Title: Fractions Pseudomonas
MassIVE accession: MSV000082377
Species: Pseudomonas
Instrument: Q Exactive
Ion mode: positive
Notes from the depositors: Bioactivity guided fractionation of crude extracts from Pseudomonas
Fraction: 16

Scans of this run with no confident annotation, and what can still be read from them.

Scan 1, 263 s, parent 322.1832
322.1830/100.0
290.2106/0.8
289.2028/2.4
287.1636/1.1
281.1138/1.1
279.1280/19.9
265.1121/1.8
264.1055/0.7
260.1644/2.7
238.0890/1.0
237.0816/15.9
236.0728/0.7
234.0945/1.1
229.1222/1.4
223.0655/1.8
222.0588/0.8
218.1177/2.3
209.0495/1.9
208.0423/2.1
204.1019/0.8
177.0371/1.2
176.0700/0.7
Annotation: Ion formula probably C18H28NO2S+.
Fragment ions: 177.0371: C10H9OS+; 204.1019: C12H14NO2+; 208.0423: C10H10NO2S+; 218.1177: C13H16NO2+; 222.0588: C11H12NO2S+; 229.1222: C15H17O2+; 234.0945: C13H16NOS+; 237.0816: C12H15NO2S+•; 238.0890: C12H16NO2S+; 260.1644: C16H22NO2+; 279.1280: C15H21NO2S+•; 289.2028: C18H27NO2+•; 322.1830: C18H28NO2S+ precursor

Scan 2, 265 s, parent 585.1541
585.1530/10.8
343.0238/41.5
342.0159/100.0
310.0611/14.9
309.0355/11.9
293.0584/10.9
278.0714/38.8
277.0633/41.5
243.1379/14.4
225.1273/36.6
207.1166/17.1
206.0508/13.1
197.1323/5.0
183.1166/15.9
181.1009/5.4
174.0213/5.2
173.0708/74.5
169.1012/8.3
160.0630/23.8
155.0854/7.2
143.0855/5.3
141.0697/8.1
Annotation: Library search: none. No confident formula. Low-mass fragments fit 169.1012 C13H13+, 155.0854 C12H11+, 143.0855 C11H11+, 141.0697 C11H9+.

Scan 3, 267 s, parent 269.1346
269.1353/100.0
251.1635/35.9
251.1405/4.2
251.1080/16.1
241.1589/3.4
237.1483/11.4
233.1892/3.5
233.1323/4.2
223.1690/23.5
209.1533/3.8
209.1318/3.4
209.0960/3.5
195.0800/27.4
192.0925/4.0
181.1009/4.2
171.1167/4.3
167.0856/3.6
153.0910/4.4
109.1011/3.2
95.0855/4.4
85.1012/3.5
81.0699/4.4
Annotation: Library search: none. No confident formula. Low-mass fragments fit 171.1167 C13H15+, 167.0856 C13H11+, 109.1011 C8H13+, 95.0855 C7H11+, 85.1012 C6H13+, 81.0699 C6H9+.

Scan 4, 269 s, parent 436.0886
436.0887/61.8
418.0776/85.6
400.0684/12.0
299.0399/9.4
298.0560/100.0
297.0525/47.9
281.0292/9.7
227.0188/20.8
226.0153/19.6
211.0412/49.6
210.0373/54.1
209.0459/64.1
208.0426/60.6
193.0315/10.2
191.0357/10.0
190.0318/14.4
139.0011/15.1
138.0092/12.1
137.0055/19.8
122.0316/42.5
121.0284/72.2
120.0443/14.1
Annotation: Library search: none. No confident formula. Losses from the precursor: H2O to 418.0776.

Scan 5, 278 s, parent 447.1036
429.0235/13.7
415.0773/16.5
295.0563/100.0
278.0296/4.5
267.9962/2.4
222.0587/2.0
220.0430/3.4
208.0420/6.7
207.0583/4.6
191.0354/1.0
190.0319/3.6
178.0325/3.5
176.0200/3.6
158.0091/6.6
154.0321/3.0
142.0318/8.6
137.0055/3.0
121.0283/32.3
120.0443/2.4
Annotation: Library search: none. Candidate ion formulas, none certain: C21H23N2O5S2+ (score 0.29, explains 91%). Losses from the precursor: CH4O to 415.0773.

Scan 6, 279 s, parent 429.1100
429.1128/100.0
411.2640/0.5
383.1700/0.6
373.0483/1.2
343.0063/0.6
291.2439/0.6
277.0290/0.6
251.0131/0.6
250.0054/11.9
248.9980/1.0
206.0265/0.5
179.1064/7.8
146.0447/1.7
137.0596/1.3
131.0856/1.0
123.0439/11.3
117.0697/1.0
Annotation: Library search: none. No confident formula. Low-mass fragments fit 146.0447 C5H8NO4+, 137.0596 C8H9O2+, 131.0856 C10H11+, 123.0439 C7H7O2+, 117.0697 C9H9+.

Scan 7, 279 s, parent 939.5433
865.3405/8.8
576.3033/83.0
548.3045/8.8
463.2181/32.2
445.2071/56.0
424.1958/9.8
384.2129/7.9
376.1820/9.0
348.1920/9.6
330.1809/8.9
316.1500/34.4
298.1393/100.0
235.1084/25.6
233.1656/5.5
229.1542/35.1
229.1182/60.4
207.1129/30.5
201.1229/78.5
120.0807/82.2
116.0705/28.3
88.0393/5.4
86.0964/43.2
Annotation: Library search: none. No confident formula. Low-mass fragments fit 120.0807 C8H10N+, 116.0705 C5H10NO2+, 88.0393 C3H6NO2+, 86.0964 C5H12N+. Possible markers: 120.0807 (phenylalanine immonium), 86.0964 (leucine or isoleucine immonium).

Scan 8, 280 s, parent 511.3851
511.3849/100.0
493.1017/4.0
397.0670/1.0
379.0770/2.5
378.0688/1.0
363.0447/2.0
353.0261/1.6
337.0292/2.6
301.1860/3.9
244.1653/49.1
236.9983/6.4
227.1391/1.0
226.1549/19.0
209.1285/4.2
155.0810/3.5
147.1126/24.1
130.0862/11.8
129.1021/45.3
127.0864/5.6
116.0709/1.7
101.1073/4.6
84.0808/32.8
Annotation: Ion formula probably C27H51N4O5+.
Fragment ions: 84.0808: C5H10N+; 101.1073: C5H13N2+; 127.0864: C6H11N2O+; 129.1021: C6H13N2O+; 130.0862: C6H12NO2+; 147.1126: C6H15N2O2+; 155.0810: C7H11N2O2+; 209.1285: C11H17N2O2+; 226.1549: C11H20N3O2+; 244.1653: C11H22N3O3+; 301.1860: C13H25N4O4+; 511.3849: C27H51N4O5+ precursor
